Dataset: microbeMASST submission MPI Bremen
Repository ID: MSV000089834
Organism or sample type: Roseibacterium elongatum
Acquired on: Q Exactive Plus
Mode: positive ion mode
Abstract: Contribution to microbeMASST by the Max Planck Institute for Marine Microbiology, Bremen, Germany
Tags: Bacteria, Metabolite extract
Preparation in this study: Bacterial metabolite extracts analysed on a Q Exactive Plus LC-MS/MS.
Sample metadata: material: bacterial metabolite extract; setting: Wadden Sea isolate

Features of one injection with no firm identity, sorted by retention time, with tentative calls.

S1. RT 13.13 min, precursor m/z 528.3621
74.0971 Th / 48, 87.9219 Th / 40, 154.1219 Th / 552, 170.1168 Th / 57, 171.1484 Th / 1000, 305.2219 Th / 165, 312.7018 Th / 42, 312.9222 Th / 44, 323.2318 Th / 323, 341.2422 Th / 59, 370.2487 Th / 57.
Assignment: Formula candidates: C27H50N3O7+ 0.09. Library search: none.

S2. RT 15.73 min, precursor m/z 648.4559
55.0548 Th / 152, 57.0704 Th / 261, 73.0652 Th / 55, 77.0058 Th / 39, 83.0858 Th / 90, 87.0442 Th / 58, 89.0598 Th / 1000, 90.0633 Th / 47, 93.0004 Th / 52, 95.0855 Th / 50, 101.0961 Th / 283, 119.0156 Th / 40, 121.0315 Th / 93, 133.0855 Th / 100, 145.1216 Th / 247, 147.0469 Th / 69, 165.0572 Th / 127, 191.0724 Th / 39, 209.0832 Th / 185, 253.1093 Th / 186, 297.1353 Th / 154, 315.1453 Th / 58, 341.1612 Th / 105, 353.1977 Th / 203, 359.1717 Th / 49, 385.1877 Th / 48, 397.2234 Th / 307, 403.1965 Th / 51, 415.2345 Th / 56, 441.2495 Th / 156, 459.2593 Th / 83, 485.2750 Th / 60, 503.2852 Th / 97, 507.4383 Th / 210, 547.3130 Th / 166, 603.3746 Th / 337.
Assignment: Tentatively the lipid PE 29:1 (C34H66NO8P, [M+H]+). Confidence 0.62.
Annotated peaks: 507.4383: C32H59O4+ (C2H8NO4P lost); 253.1093: C16H15NO2+•; 209.0832: C14H11NO+•; 165.0572: C12H7N+•; 145.1216: C8H17O2+; 101.0961: C6H13O+; 95.0855: C7H11+; 87.0442: C4H7O2+; 83.0858: C6H11+; 73.0652: C4H9O+; 57.0704: C4H9+; 55.0548: C4H7+

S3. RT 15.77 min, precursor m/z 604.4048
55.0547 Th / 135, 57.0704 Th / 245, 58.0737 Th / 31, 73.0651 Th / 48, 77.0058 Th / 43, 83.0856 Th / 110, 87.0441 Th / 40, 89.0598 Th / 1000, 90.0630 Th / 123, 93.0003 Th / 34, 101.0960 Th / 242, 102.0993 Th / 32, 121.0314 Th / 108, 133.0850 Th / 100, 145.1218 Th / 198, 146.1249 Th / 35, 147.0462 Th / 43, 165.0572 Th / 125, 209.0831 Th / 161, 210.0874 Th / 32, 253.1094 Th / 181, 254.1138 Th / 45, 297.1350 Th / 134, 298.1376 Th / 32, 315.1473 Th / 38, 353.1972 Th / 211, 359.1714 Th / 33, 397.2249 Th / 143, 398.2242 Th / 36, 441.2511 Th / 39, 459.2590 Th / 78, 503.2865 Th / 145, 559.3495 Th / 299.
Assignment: Tentative composition C28H62NO10S+. The call may need more than this one scan. Confidence 0.59.
Annotated peaks: 559.3495: C26H55O10S+ (C2H7N lost); 503.2865: C22H47O10S+ (C6H15N lost); 145.1218: C8H17O2+; 133.0850: C6H13O3+; 121.0314: C4H9O2S+; 101.0960: C6H13O+; 89.0598: C4H9O2+; 83.0856: C6H11+; 77.0058: C2H5OS+; 73.0651: C4H9O+; 57.0704: C4H9+; 55.0547: C4H7+
Chance of each structure for C28H58O10S [M+NH4]+: CCCCCCCCCCCCCCCCOCCOCCOCCOCCOCCOCCOS(=O)(=O)O: 0.36; none of these: 0.64

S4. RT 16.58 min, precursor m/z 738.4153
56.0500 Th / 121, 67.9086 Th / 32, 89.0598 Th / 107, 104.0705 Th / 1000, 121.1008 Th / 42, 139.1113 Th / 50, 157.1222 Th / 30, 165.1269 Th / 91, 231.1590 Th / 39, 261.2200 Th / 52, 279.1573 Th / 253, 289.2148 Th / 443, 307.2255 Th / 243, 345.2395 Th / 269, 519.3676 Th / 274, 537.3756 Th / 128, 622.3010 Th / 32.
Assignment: Low-mass fragments fit 139.1113 C9H15O+, 104.0705 C4H10NO2+, 89.0598 C4H9O2+, 56.0500 C3H6N+. Formula candidates: C40H61NNaO10+ 0.09. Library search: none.

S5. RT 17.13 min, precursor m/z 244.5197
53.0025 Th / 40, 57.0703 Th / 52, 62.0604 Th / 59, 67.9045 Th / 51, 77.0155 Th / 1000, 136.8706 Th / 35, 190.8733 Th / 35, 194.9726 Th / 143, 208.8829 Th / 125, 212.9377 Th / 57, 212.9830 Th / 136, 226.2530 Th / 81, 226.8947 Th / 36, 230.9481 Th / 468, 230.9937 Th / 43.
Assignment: Formula: undetermined. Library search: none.

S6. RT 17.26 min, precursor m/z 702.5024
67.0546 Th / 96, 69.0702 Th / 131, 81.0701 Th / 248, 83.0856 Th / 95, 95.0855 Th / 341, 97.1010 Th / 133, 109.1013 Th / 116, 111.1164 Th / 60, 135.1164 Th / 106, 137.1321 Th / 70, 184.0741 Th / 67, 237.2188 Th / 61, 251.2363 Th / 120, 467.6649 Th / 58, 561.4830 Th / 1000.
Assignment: Ion formula C38H73NO8P+; adduct and structure open. Class: Glycerophospholipids. Confidence 1.00.
Annotated peaks: 251.2363: C17H31O+; 137.1321: C10H17+; 135.1164: C10H15+; 111.1164: C8H15+; 109.1013: C8H13+; 97.1010: C7H13+; 95.0855: C7H11+; 83.0856: C6H11+; 81.0701: C6H9+; 69.0702: C5H9+; 67.0546: C5H7+

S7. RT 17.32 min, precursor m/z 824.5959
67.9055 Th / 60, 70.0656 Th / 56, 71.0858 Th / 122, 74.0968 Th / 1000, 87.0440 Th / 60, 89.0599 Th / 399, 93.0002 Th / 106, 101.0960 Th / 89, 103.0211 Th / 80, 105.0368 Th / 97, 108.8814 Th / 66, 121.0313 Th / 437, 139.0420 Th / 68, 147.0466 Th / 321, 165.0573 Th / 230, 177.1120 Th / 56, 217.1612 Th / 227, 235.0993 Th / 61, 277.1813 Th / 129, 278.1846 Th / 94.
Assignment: Low-mass fragments fit 101.0960 C6H13O+, 89.0599 C4H9O2+, 87.0440 C4H7O2+, 74.0968 C4H12N+, 71.0858 C5H11+, 70.0656 C4H8N+. Possible markers: 89.0599 (polyethylene glycol unit). Formula: undetermined. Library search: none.

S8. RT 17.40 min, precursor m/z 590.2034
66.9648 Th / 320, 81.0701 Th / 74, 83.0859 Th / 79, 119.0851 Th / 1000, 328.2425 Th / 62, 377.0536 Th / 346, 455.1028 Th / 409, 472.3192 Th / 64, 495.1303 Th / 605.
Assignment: Low-mass fragments fit 119.0851 C9H11+, 83.0859 C6H11+, 81.0701 C6H9+. Formula: undetermined. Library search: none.
